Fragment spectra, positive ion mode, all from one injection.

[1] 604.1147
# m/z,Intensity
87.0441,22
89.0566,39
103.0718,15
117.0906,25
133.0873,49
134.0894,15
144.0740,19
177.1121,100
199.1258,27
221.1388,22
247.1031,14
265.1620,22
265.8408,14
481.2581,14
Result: By mass alone: 87.0441 C4H7O2+. RT 249 s.

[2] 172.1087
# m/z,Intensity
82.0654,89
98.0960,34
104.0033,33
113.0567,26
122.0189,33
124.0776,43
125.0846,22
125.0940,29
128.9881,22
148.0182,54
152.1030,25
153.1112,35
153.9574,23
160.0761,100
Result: Mass differences fit HF to 152.1030. By mass alone: 98.0960 C6H12N+, 82.0654 C5H8N+. RT 149 s.

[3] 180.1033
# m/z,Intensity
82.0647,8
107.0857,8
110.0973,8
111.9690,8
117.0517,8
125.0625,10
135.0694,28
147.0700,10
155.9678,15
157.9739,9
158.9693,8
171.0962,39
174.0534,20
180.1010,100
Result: By mass alone: 107.0857 C8H11+, 82.0647 C5H8N+. RT 76 s.

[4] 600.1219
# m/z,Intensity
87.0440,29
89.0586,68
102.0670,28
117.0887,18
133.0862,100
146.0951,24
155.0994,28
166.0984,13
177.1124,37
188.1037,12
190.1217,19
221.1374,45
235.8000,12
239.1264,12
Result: By mass alone: 89.0586 C4H9O2+, 87.0440 C4H7O2+. RT 250 s.

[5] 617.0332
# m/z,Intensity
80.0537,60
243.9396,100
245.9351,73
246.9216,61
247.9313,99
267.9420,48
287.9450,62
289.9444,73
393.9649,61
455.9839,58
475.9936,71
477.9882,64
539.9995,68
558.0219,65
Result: Reads as inorganic or metal-containing ion. RT 273 s.

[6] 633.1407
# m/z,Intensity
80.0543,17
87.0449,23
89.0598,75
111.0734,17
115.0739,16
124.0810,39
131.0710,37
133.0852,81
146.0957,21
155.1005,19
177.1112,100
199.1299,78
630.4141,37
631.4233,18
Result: By mass alone: 146.0957 C10H12N+, 89.0598 C4H9O2+. RT 251 s.

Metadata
Sample origin: Homo sapiens
Instrument: maXis impact HD
This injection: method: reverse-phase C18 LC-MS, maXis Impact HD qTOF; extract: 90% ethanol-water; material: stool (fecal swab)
Data set: American Gut Phase 1 - Metabolomics
Tags: human, stool, fecal, metabolome
Repository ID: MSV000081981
